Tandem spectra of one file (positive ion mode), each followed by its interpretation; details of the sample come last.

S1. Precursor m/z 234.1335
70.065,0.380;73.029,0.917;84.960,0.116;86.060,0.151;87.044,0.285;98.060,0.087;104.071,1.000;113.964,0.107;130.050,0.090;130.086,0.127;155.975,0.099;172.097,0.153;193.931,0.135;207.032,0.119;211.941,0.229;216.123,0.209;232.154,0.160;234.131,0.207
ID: Likely formula C10H19NO5 ([M+H]+, ion C10H20NO5+). Confidence 0.79. Elutes at 59 s.
Peaks:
m/z 234.131 C10H20NO5+ (precursor)
m/z 216.123 C10H18NO4+ (H2O lost)
m/z 172.097 C8H14NO3+ (C2H6O2 lost)
m/z 130.086 C6H12NO2+
m/z 130.050 C5H8NO3+
m/z 104.071 C4H10NO2+
m/z 98.060 C5H8NO+
m/z 87.044 C4H7O2+
m/z 86.060 C4H8NO+
m/z 73.029 C3H5O2+
m/z 70.065 C4H8N+

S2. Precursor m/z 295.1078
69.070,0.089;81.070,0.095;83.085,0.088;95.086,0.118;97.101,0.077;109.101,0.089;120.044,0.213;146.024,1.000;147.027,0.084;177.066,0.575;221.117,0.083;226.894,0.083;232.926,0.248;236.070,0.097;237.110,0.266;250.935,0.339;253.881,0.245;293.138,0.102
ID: [M+H]+ of C17H14N2O3, probably cyclopenin, CN1C(=O)c2ccccc2N=C(O)C12OC2c1ccccc1. Likely class: Benzodiazepines. Confidence 0.83. Elutes at 102 s.
Peaks:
m/z 236.070 C15H10NO2+ (C2H5NO lost)
m/z 177.066 C9H9N2O2+
m/z 120.044 C7H6NO+
m/z 81.070 C6H9+
m/z 69.070 C5H9+
Candidates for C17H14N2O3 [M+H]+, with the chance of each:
cyclopenin, CN1C(=O)c2ccccc2N=C(O)C12OC2c1ccccc1, p=83%
none of these, p=17%

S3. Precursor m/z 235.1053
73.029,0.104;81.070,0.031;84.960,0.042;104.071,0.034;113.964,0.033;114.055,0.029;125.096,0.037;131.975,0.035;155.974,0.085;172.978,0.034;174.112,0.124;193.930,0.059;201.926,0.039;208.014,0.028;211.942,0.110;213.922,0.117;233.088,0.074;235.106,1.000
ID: Small ions: 174.112 C8H16NO3+, 125.096 C8H13O+, 114.055 C5H8NO2+, 104.071 C4H10NO2+, 81.070 C6H9+, 73.029 C3H5O2+. Elutes at 110 s.

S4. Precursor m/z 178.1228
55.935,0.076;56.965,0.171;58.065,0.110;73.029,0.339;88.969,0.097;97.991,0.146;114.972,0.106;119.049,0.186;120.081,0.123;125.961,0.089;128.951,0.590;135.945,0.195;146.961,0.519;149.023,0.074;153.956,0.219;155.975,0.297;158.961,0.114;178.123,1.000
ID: Composition C11H16NO+; not identified further. Much of the strong signal is not assigned to this ion. Elutes at 123 s.

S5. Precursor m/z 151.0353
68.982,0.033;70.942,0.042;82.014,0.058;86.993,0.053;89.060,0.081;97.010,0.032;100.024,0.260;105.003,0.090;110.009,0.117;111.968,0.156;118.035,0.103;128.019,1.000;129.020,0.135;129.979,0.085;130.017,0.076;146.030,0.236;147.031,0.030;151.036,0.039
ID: Likely magnesium adduct ion: MgC5H7N2O2+. Confidence 0.79. Elutes at 64 s.

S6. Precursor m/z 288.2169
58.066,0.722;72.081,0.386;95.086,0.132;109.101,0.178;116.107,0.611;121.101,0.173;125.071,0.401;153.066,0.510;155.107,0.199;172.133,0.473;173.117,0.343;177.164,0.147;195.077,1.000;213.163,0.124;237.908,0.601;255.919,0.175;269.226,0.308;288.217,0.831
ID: Best ion formula, uncertain: C15H30NO4+. Confidence 0.82. Elutes at 128 s.
Peaks:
m/z 288.217 C15H30NO4+ (precursor)
m/z 177.164 C13H21+
m/z 173.117 C9H17O3+
m/z 172.133 C9H18NO2+
m/z 155.107 C9H15O2+
m/z 121.101 C9H13+
m/z 116.107 C6H14NO+
m/z 109.101 C8H13+
m/z 95.086 C7H11+
m/z 72.081 C4H10N+
m/z 58.066 C3H8N+

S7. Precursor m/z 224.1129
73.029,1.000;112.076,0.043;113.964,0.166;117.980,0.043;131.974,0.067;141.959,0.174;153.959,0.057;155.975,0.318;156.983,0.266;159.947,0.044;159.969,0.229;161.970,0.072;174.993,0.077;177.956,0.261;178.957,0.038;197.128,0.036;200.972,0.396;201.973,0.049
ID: Likely formula C8H14O6 ([M+NH4]+, ion C8H18NO6+). Much of the strong signal is not assigned to this ion. Elutes at 113 s.

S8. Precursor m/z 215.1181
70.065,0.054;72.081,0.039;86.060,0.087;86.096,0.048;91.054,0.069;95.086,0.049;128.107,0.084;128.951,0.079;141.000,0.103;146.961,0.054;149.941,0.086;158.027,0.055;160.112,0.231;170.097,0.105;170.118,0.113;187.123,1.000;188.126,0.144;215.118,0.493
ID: Likely formula C13H14N2O ([M+H]+, ion C13H15N2O+). Confidence 0.75. Elutes at 126 s.
Peaks:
m/z 215.118 C13H15N2O+ (precursor)
m/z 187.123 C12H15N2+ (CO lost)
m/z 170.097 C12H12N+ (CH3NO lost)
m/z 160.112 C11H14N+ (C2HNO lost)
m/z 95.086 C7H11+
m/z 91.054 C7H7+
m/z 86.060 C4H8NO+
m/z 70.065 C4H8N+

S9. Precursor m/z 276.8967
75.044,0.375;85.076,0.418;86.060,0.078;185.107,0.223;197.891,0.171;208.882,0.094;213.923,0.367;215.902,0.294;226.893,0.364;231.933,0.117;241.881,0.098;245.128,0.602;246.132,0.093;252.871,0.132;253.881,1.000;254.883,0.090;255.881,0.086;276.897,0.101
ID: Likely inorganic or metal-containing ion. This scan alone may not settle the call. Confidence 0.78. Elutes at 105 s.

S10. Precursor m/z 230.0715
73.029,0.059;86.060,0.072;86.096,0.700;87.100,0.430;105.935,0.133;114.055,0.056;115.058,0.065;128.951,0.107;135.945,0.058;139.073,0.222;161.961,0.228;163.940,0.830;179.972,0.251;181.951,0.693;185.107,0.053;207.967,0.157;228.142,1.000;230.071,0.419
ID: Unknown. Elutes at 66 s.

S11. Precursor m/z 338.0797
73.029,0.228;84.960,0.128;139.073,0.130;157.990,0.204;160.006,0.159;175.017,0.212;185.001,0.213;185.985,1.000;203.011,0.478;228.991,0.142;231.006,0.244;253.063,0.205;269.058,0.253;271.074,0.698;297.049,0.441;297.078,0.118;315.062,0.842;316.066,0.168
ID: Small ions: 73.029 C3H5O2+. Elutes at 51 s.

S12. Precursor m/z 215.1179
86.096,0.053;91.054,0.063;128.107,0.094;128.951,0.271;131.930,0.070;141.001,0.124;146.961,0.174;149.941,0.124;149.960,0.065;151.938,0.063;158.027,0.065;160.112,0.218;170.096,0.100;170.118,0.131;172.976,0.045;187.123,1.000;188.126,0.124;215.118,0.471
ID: Likely formula C13H14N2O ([M+H]+, ion C13H15N2O+). Confidence 0.75. Elutes at 84 s.
Peaks:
m/z 215.118 C13H15N2O+ (precursor)
m/z 187.123 C12H15N2+ (CO lost)
m/z 170.096 C12H12N+ (CH3NO lost)
m/z 160.112 C11H14N+ (C2HNO lost)
m/z 91.054 C7H7+

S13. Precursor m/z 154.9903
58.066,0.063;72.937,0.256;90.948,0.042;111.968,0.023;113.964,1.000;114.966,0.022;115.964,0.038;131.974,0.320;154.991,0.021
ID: Likely inorganic or metal-containing ion. Confidence 0.80. Elutes at 69 s.

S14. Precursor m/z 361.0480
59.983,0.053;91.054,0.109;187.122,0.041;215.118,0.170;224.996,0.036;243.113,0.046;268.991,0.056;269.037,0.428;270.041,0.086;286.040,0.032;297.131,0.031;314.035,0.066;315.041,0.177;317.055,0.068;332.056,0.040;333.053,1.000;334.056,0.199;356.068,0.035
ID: Tentative formulas, best first: C18H14ClO6+ 0.24. Precursor loses CO to 333.053. Small ions: 91.054 C7H7+. Elutes at 85 s.

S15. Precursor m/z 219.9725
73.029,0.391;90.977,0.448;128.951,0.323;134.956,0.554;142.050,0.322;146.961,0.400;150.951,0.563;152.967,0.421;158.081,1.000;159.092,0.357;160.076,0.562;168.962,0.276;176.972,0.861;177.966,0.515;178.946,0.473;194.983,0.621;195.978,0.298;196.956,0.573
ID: No annotation. Elutes at 103 s.

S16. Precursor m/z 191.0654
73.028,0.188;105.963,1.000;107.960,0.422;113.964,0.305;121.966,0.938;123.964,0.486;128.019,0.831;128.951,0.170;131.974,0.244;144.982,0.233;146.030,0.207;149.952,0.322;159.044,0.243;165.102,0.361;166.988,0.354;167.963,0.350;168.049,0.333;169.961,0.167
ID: Small ions: 73.028 C3H5O2+. Elutes at 100 s.

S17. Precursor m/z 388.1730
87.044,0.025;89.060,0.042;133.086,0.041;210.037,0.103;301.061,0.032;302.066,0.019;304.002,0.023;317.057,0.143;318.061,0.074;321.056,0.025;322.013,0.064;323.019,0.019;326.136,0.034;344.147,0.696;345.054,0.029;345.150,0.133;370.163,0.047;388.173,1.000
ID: Best ion formula, uncertain: C19H27NNaO6+. Confidence 0.83. Elutes at 118 s.
Peaks:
m/z 388.173 C19H27NNaO6+ (precursor)
m/z 370.163 C19H25NNaO5+ (H2O lost)
m/z 344.147 C17H23NNaO5+ (C2H4O lost)
m/z 326.136 C17H21NNaO4+ (C2H6O2 lost)
m/z 210.037 C7H9NNaO5+
m/z 133.086 C6H13O3+
m/z 89.060 C4H9O2+

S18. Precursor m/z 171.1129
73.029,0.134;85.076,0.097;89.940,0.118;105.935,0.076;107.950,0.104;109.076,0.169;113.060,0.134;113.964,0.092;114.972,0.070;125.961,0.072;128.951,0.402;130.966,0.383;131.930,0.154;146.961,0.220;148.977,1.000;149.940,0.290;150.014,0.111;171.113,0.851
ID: Best ion formula, uncertain: C8H15N2O2+. Much of the strong signal is not assigned to this ion. Elutes at 56 s.

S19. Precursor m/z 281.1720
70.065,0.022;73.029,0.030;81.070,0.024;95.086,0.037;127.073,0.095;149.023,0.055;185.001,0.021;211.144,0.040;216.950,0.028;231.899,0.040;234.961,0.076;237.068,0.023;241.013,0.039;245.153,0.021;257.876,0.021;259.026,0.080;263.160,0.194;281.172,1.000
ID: Small ions: 95.086 C7H11+, 81.070 C6H9+, 73.029 C3H5O2+, 70.065 C4H8N+. Elutes at 92 s.

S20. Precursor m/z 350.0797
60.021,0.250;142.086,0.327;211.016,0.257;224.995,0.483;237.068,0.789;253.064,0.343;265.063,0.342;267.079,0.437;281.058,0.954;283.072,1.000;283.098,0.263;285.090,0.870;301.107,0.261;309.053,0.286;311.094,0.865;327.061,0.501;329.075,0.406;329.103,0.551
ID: Small ions: 142.086 C7H12NO2+. Elutes at 90 s.

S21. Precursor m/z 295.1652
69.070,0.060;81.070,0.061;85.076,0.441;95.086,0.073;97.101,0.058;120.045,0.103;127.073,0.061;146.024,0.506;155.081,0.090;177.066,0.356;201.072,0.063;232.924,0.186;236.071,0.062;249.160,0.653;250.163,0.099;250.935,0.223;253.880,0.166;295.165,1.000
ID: Likely formula C15H22N2O4 ([M+H]+, ion C15H23N2O4+). Confidence 0.82. Elutes at 74 s.
Peaks:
m/z 295.165 C15H23N2O4+ (precursor)
m/z 249.160 C14H21N2O2+ (CH2O2 lost)
m/z 177.066 C9H9N2O2+
m/z 155.081 C7H11N2O2+
m/z 120.045 C7H6NO+
m/z 97.101 C7H13+
m/z 95.086 C7H11+
m/z 85.076 C4H9N2+
m/z 81.070 C6H9+
m/z 69.070 C5H9+

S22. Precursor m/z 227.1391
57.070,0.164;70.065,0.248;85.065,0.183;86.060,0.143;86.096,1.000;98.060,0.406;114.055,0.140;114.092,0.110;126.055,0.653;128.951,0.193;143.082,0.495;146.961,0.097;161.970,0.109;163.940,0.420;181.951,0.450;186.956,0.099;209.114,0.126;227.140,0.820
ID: Likely formula C11H18N2O3 ([M+H]+, ion C11H19N2O3+). Confidence 0.70. Elutes at 144 s.
Peaks:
m/z 227.140 C11H19N2O3+ (precursor)
m/z 143.082 C6H11N2O2+ (C5H8O lost)
m/z 126.055 C6H8NO2+
m/z 114.092 C6H12NO+
m/z 114.055 C5H8NO2+
m/z 98.060 C5H8NO+
m/z 86.096 C5H12N+
m/z 86.060 C4H8NO+
m/z 85.065 C5H9O+
m/z 70.065 C4H8N+
m/z 57.070 C4H9+

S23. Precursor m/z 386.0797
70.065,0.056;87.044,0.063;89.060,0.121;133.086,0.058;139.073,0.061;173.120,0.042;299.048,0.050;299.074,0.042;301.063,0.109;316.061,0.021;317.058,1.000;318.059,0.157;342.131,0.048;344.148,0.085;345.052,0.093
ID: Small ions: 133.086 C6H13O3+, 89.060 C4H9O2+, 87.044 C4H7O2+, 70.065 C4H8N+. Elutes at 138 s.

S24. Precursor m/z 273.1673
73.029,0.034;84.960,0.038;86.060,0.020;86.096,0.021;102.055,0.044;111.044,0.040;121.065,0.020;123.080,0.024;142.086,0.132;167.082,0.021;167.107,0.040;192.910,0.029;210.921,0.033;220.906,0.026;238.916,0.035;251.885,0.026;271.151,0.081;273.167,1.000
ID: Small ions: 86.096 C5H12N+, 86.060 C4H8NO+, 73.029 C3H5O2+. Often a marker: 86.096 (leucine or isoleucine immonium); isomers are possible. Elutes at 139 s.

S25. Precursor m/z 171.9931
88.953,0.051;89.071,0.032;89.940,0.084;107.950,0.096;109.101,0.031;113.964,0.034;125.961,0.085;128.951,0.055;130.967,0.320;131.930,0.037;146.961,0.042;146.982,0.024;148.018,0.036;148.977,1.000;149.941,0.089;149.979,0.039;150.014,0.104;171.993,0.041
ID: Likely inorganic or metal-containing ion. Confidence 0.80. Elutes at 123 s.

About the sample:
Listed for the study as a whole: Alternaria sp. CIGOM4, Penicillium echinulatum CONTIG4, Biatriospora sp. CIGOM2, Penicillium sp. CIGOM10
Acquired on: Q Exactive Plus
Study design: Fungal strains from deep-sea sediments of the Gulf of Mexico were grown on rice medium under different temperature and light conditions (OSMAC) to explore chemical diversity and antimicrobial potential. Extracts were profiled by LC-MS/MS and molecular networking.
Material: fungal solid rice culture extract
Extract: methanol-chloroform 1:1, defatted with hexane
Project: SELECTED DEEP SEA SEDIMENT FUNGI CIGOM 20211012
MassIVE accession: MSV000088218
